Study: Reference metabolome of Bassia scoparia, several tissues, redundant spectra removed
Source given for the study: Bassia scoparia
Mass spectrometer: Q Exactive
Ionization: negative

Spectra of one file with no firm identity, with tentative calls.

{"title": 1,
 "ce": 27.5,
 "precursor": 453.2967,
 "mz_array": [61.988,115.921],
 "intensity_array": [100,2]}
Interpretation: Best ion formula, uncertain: C24H41N2O6-.

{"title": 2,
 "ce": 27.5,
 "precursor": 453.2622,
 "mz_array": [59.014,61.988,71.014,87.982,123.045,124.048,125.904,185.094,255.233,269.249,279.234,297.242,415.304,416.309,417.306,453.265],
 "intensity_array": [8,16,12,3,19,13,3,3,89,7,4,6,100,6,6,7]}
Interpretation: By mass alone: 123.045 C7H7O2-, 71.014 C3H3O2-, 59.014 C2H3O2-.

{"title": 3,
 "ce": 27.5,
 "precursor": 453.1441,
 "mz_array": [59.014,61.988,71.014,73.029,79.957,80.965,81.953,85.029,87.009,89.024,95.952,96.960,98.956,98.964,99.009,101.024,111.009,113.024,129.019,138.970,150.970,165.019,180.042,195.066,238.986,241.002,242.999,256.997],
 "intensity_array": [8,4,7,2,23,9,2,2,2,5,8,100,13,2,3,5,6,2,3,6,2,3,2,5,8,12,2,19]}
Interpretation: Best ion formula, uncertain: C18H29O11S-.
Annotated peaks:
256.997: C6H9O9S-
241.002: C6H9O8S-
238.986: C6H7O8S-
195.066: C10H11O4-
138.970: C2H3O5S-
111.009: C5H3O3-
101.024: C4H5O3-
96.960: HO4S-
89.024: C3H5O3-
80.965: HO3S-
71.014: C3H3O2-
59.014: C2H3O2-

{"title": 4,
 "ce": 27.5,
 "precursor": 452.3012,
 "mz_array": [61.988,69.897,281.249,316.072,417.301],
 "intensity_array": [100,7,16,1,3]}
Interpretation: Best ion formula, uncertain: C25H42NO6-.
Annotated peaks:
281.249: C18H33O2-

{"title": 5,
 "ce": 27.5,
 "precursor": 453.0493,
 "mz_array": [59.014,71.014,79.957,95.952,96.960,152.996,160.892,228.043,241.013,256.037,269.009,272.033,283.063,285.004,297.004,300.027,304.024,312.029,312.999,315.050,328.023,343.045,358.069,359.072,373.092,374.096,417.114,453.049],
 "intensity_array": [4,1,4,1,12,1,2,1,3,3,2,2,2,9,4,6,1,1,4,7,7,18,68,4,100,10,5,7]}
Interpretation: Likely formula C19H18O11S ([M-H]-, ion C19H17O11S-).

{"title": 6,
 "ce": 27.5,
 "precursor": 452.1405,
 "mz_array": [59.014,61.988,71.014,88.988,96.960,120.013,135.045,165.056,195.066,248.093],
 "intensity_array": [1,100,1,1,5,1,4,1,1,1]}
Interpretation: Unknown.

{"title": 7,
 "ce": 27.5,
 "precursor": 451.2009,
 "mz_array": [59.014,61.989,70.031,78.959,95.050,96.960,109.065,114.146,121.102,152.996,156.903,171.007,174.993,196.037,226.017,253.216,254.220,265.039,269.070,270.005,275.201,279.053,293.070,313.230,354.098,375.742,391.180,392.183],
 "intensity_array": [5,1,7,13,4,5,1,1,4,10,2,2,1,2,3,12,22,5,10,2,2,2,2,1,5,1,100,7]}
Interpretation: Neutral losses: C2H4O2 to 391.180. By mass alone: 59.014 C2H3O2-.

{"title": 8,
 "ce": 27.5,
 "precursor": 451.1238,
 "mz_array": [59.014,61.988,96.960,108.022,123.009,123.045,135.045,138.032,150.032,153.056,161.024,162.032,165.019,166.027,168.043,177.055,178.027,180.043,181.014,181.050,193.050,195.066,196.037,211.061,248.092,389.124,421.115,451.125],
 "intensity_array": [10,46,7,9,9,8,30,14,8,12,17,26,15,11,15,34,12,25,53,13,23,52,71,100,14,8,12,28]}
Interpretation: Tentative formulas, best first: C15H24N4O10P- (100% of fragment height). Neutral losses: CH2O to 421.115. By mass alone: 165.019 C8H5O4-, 153.056 C8H9O3-, 150.032 C6H4N3O2-, 123.045 C7H7O2-, 59.014 C2H3O2-.

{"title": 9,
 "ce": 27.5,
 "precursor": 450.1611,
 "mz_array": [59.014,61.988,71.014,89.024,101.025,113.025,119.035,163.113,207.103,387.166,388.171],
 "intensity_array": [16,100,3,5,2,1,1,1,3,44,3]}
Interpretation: Tentative formulas, best first: C18H28NO12- (95% of fragment height). If C18H28NO12-: fragments: 89.024 C3H5O3-, 59.014 C2H3O2-.

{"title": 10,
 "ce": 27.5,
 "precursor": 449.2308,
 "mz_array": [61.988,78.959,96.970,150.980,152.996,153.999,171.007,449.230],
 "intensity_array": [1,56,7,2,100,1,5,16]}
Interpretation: Tentatively the lipid LPA 18:2;O (C21H39O8P, [M-H]-).
Annotated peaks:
449.230: C21H38O8P- precursor
171.007: C3H8O6P-
152.996: C3H6O5P-
96.970: H2O4P-
78.959: O3P-

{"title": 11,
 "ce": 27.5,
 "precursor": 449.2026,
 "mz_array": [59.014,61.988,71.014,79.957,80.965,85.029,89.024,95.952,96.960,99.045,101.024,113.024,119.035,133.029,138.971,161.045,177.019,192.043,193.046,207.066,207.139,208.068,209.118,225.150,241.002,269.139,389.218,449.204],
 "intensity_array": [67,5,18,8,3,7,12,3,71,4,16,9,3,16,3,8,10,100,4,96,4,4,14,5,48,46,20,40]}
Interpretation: Best ion formula, uncertain: C20H33O11-.
Annotated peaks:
449.204: C20H33O11- precursor
269.139: C14H21O5-
225.150: C13H21O3-
209.118: C12H17O3-
207.139: C13H19O2-
207.066: C11H11O4-
192.043: C10H8O4-•
177.019: C9H5O4-
161.045: C6H9O5-
133.029: C8H5O2-
113.024: C5H5O3-
101.024: C4H5O3-
89.024: C3H5O3-
85.029: C4H5O2-
71.014: C3H3O2-
59.014: C2H3O2-
Ranked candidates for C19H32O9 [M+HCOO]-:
Pisumionoside, CC(=O)C=CC1(O)C(C)(C)CC(OC2OC(CO)C(O)C(O)C2O)CC1(C)O, p=14%
Lauroside B, CC(C=CC1(O)C(CO)CC(=O)CC1(C)C)OC1OC(CO)C(O)C(O)C1O, p=10%
CC(=O)C=CC1(O)C(C)C(OC2OC(CO)C(O)C(O)C2O)C(O)CC1(C)C, p=3%
something else, p=73%

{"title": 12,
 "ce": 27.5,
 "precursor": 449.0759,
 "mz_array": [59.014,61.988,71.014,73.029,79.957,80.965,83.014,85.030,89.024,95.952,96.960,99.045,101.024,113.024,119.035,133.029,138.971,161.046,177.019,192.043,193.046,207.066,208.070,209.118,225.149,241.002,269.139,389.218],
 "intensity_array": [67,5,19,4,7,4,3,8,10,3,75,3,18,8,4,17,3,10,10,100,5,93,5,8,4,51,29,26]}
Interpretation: Best ion formula, uncertain: C17H21O12S-.
Annotated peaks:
241.002: C6H9O8S-
209.118: C12H17O3-
207.066: C11H11O4-
192.043: C10H8O4-•
177.019: C9H5O4-
161.046: C6H9O5-
133.029: C8H5O2-
113.024: C5H5O3-
101.024: C4H5O3-
96.960: HO4S-
89.024: C3H5O3-
85.030: C4H5O2-
73.029: C3H5O2-
71.014: C3H3O2-
59.014: C2H3O2-

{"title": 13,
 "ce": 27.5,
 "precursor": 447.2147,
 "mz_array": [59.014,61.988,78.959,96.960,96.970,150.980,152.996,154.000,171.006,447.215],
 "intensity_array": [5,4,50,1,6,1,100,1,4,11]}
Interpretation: Likely the lipid LPA 18:3;O (C21H37O8P, [M-H]-).
Annotated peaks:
447.215: C21H36O8P- precursor
171.006: C3H8O6P-
152.996: C3H6O5P-
96.970: H2O4P-
78.959: O3P-
59.014: C2H3O2-

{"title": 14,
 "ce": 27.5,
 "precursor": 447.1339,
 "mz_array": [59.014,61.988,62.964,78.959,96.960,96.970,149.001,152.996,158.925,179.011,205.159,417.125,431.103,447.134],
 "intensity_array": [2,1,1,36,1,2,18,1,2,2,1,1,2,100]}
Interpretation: Best ion formula, uncertain: C19H29O8P2-.
Annotated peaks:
447.134: C19H29O8P2- precursor
431.103: C18H25O8P2-
179.011: C5H8O5P-
149.001: C4H6O4P-
96.970: H2O4P-
78.959: O3P-
59.014: C2H3O2-
Ranked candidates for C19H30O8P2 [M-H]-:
CC(C)(C)c1ccc(OP2(=O)OCC3(COP(=O)(O)OC3)CO2)c(C(C)(C)C)c1, p=47%
something else, p=53%

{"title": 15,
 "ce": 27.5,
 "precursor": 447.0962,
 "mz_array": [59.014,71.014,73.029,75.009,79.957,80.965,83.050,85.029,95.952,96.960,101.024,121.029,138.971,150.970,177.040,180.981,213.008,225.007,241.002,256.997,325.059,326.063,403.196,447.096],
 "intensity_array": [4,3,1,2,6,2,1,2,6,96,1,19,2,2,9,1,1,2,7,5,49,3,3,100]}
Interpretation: Best ion formula, uncertain: C18H23O11S-.
Annotated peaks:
447.096: C18H23O11S- precursor
325.059: C11H17O9S-
241.002: C6H9O8S-
177.040: C6H9O6-
121.029: C7H5O2-
96.960: HO4S-
59.014: C2H3O2-

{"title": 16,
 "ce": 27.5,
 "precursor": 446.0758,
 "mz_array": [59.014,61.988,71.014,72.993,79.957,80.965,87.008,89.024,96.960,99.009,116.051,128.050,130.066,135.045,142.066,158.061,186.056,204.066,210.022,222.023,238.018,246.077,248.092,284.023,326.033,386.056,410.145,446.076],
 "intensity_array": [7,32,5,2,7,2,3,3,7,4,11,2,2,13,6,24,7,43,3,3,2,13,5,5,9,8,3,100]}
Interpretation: Neutral losses: C2H4O2 to 386.056, C6H10O5 to 284.023. By mass alone: 158.061 C10H8NO-, 130.066 C9H8N-, 116.051 C8H6N-, 99.009 C4H3O3-, 89.024 C3H5O3-, 87.008 C3H3O3-, 72.993 C2HO3-, 71.014 C3H3O2-, 59.014 C2H3O2-.

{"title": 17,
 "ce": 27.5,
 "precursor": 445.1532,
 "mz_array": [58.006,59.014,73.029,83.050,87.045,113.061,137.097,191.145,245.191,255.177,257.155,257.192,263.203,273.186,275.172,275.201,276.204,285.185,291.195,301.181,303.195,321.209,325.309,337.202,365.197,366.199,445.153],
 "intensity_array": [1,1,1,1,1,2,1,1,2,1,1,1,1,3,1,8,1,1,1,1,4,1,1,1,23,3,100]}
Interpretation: Neutral losses: SO3 to 365.197. By mass alone: 113.061 C6H9O2-, 73.029 C3H5O2-.

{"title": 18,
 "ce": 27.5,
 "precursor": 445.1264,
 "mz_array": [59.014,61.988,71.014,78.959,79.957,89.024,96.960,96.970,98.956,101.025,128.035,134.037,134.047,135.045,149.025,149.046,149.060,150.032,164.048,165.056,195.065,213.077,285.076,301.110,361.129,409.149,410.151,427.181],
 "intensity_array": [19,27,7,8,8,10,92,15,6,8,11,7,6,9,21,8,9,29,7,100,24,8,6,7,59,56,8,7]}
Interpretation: By mass alone: 149.046 C5H9O5-, 128.035 C5H6NO3-, 101.025 C4H5O3-, 89.024 C3H5O3-, 71.014 C3H3O2-, 59.014 C2H3O2-.

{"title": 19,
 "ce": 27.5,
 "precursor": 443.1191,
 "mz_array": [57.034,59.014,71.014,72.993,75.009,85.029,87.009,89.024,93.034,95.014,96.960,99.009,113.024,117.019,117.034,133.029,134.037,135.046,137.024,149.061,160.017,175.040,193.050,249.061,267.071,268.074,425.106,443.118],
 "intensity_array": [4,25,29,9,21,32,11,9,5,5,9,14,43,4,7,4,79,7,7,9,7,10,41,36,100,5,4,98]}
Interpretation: Composition C19H23O12-; not identified further. Class: Organooxygen compounds.
Annotated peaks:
443.118: C19H23O12- precursor
249.061: C9H13O8-
193.050: C10H9O4-
175.040: C10H7O3-
149.061: C9H9O2-
137.024: C7H5O3-
135.046: C8H7O2-
134.037: C8H6O2-•
133.029: C8H5O2-
117.034: C8H5O-
117.019: C4H5O4-
113.024: C5H5O3-
99.009: C4H3O3-
95.014: C5H3O2-
93.034: C6H5O-
89.024: C3H5O3-
87.009: C3H3O3-
85.029: C4H5O2-
75.009: C2H3O3-
72.993: C2HO3-
71.014: C3H3O2-
59.014: C2H3O2-
57.034: C3H5O-
